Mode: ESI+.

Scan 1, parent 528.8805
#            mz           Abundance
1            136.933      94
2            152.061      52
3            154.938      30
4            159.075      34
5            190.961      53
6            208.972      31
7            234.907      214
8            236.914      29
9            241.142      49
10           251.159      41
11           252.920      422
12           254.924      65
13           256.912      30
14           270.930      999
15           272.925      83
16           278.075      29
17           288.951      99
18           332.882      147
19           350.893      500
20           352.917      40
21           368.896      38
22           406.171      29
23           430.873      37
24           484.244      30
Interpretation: Reads as inorganic or metal-containing ion. A better scan would help confirm this. (p = 0.78). It comes off at 5.2 min.

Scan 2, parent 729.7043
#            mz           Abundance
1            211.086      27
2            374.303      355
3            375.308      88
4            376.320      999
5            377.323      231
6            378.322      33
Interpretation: Candidate ion formulas, none certain: C44H93N2O5+, score 0.23. It comes off at 12.2 min.

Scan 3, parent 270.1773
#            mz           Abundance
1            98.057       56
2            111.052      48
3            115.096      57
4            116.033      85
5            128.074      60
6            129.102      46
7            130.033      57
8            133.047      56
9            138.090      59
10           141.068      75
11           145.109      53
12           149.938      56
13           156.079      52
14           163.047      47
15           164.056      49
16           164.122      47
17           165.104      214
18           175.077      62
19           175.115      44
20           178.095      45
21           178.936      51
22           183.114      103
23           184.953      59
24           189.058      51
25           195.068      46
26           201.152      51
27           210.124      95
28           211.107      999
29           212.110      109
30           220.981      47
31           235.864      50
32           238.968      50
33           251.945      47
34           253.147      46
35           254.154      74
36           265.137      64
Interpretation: By mass alone: 116.033 C4H6NO3+. It comes off at 2.5 min.

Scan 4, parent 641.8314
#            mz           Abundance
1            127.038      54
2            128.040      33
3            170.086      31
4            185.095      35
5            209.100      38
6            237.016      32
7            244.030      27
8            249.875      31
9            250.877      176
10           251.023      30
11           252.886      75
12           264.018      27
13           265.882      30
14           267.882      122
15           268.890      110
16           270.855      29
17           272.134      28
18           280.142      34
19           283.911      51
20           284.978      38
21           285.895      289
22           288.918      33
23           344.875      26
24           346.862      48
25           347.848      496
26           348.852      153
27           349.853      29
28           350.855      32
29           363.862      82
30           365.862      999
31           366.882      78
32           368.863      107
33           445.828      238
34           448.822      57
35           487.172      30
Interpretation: Reads as inorganic or metal-containing ion. (p = 0.80). It comes off at 5.3 min.

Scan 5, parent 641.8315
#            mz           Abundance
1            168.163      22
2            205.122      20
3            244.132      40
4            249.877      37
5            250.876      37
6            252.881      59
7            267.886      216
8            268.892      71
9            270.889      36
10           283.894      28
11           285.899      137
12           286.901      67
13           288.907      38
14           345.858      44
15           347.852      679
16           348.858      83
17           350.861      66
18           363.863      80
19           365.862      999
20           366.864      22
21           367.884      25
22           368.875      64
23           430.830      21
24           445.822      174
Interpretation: Reads as inorganic or metal-containing ion. (p = 0.80). It comes off at 4.7 min.

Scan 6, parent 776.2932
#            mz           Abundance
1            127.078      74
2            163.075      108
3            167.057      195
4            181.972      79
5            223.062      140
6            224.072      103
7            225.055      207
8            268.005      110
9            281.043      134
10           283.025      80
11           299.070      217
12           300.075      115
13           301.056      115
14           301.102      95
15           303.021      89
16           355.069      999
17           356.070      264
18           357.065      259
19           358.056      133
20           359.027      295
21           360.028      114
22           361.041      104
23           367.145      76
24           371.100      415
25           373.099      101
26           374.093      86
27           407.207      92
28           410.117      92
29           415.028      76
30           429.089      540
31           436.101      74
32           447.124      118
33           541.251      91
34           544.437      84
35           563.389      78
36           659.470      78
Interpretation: Reads as siloxane background ion. A better scan would help confirm this. (p = 0.88). It comes off at 13.3 min.

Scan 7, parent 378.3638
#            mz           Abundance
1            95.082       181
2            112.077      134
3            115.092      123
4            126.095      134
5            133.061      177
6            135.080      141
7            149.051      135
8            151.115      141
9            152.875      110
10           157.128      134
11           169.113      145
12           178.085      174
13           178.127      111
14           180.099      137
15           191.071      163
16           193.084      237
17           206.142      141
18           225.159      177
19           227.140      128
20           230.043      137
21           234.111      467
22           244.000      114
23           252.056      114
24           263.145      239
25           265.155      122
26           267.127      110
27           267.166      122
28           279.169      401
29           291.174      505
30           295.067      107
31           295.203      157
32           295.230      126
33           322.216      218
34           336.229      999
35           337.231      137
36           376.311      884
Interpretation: By mass alone: 112.077 C6H10NO+. It comes off at 12.7 min.

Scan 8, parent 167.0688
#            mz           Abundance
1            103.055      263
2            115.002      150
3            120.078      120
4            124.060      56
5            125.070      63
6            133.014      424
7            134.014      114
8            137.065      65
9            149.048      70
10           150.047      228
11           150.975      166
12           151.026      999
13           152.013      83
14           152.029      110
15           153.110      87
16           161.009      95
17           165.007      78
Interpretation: Ion formula probably C9H11O3+. A better scan would help confirm this. Much of the strong signal is not assigned to this ion. It comes off at 9.4 min.

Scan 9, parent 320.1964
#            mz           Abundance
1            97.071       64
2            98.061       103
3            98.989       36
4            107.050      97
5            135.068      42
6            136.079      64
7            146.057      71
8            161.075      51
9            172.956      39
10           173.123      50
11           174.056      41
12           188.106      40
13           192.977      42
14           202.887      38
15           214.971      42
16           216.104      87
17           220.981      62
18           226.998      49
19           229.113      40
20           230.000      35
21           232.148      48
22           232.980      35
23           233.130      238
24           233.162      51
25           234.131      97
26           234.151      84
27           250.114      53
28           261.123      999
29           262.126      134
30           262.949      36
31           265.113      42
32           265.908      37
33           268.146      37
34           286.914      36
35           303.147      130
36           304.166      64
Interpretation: Precursor loses C3H9N to 261.123. Candidate ion formulas, none certain: C17H26N3O3+, score 0.19; C15H31NO4P+, score 0.10. It comes off at 6.0 min.

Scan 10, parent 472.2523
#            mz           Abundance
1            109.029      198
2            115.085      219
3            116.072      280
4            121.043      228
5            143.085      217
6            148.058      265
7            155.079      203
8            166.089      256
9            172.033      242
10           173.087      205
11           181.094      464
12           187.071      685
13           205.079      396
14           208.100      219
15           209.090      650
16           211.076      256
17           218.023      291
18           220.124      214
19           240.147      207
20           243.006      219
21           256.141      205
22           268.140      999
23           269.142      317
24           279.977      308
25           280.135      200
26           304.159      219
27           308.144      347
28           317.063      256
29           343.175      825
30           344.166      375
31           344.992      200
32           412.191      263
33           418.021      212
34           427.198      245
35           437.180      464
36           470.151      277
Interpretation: By mass alone: 116.072 C5H10NO2+, 115.085 C5H11N2O+. It comes off at 4.1 min.

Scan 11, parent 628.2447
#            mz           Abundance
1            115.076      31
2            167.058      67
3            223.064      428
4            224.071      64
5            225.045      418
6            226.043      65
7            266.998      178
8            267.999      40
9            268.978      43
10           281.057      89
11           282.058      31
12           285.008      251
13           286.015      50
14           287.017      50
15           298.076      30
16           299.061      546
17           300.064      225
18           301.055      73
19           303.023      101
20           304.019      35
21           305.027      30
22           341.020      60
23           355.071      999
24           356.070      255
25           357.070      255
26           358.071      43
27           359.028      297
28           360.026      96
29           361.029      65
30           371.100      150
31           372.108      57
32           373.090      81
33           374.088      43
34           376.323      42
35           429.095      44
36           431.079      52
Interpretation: Reads as siloxane background ion. (p = 0.95). It comes off at 12.4 min.

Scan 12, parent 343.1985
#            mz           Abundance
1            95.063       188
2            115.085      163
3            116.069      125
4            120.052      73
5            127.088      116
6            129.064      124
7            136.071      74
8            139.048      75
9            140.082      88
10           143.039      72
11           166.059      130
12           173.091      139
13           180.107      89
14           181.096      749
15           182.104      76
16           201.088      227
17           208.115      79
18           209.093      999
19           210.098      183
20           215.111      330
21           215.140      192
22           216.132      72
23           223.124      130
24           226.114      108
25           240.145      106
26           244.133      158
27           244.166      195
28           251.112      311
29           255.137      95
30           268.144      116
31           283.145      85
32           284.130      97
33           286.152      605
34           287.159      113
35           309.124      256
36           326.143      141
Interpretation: By mass alone: 116.069 C5H10NO2+, 115.085 C5H11N2O+. It comes off at 2.3 min.

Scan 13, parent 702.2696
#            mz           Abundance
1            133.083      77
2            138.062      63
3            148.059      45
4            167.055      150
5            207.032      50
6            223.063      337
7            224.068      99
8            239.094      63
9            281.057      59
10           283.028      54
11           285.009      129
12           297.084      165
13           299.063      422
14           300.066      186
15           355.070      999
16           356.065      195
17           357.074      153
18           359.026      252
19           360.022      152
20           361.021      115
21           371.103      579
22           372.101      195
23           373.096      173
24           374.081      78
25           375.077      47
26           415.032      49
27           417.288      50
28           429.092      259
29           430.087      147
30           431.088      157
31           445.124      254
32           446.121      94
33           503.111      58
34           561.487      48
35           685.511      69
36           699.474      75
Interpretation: Reads as siloxane background ion. A better scan would help confirm this. (p = 0.93). It comes off at 11.9 min.

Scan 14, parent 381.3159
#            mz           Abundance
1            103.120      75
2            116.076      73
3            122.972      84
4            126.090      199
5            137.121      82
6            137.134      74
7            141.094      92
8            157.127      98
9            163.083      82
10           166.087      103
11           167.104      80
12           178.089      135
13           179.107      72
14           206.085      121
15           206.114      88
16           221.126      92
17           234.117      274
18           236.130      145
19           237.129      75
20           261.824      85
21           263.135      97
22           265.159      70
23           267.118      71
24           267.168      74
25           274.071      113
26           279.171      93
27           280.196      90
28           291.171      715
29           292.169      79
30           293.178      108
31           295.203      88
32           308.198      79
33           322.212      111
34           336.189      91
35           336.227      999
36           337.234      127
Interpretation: By mass alone: 137.134 C10H17+. It comes off at 12.3 min.

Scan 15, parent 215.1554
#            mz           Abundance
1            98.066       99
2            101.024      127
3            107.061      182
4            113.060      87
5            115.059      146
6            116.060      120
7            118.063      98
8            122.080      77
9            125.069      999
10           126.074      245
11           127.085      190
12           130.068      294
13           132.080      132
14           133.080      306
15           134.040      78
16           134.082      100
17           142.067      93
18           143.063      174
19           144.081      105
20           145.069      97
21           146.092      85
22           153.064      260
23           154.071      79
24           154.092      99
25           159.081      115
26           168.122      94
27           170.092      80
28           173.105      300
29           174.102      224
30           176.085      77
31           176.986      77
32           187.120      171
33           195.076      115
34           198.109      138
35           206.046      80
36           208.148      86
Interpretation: Unknown. It comes off at 8.3 min.

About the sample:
Study organism: Colostethus panamansis
Mass spectrometer: maXis
Run details: medium: R2A broth; setting: ventral skin; extract: ethyl acetate
Dataset: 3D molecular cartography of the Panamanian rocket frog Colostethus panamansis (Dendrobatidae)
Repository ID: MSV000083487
